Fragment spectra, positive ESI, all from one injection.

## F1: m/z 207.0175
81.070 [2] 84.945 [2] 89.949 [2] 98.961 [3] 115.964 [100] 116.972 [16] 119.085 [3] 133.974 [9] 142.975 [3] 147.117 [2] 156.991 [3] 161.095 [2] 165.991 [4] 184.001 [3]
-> Likely inorganic or metal-containing ion. RT 14.0 min.

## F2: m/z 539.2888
73.028 [8](C3H5O2+) 83.085 [7](C6H11+) 85.028 [7](C4H5O2+) 85.101 [8](C6H13+) 95.085 [12](C7H11+) 109.028 [13](C6H5O2+) 109.101 [8](C8H13+) 111.044 [13](C6H7O2+) 127.039 [12](C6H7O3+) 132.995 [7](C4H5O3S+) 191.001 [14](C6H7O5S+) 239.237 [39](C16H31O+) 313.273 [23](C19H37O3+) 539.288 [100](precursor)
-> Tentative composition C25H47O10S+. RT 14.0 min.

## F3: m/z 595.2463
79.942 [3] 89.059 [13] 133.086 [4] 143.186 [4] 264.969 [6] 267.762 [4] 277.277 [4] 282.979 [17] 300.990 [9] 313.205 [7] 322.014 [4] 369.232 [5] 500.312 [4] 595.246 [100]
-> Small ions: 133.086 C6H13O3+, 89.059 C4H9O2+. No confident formula. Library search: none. RT 14.0 min.

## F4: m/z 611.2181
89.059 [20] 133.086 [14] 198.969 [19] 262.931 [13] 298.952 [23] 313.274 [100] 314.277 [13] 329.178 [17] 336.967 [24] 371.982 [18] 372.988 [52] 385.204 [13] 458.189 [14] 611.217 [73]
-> Small ions: 133.086 C6H13O3+, 89.059 C4H9O2+. No confident formula. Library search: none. RT 14.0 min.

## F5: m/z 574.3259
81.070 [5](C6H9+) 83.085 [5](C6H11+) 85.101 [5](C6H13+) 95.085 [7](C7H11+) 97.101 [2] 109.101 [6](C8H13+) 123.117 [5](C9H15+) 137.132 [2] 221.226 [2] 239.237 [31](C16H31O+) 257.247 [6](C16H33O2+) 313.273 [100](C19H37O3+) 331.284 [34](C19H39O4+) 539.288 [3]
-> A weak lead: SQMG 16:0, C25H48O11S, [M+NH4]+. RT 14.1 min.

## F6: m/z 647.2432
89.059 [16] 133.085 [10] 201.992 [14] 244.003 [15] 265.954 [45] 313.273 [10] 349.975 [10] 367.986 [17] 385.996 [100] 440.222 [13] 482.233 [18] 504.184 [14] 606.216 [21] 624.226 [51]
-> Small ions: 133.085 C6H13O3+, 89.059 C4H9O2+. No confident formula. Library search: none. RT 14.1 min.

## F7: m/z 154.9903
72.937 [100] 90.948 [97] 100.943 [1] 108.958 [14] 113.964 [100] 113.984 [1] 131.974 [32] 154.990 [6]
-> Likely inorganic or metal-containing ion. RT 14.1 min.

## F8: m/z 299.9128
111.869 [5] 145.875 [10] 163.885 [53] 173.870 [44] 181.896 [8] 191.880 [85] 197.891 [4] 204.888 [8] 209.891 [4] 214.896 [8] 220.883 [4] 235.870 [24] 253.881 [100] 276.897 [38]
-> Likely inorganic or metal-containing ion. RT 14.1 min.

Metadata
MS platform: Orbitrap Fusion Lumos
Method: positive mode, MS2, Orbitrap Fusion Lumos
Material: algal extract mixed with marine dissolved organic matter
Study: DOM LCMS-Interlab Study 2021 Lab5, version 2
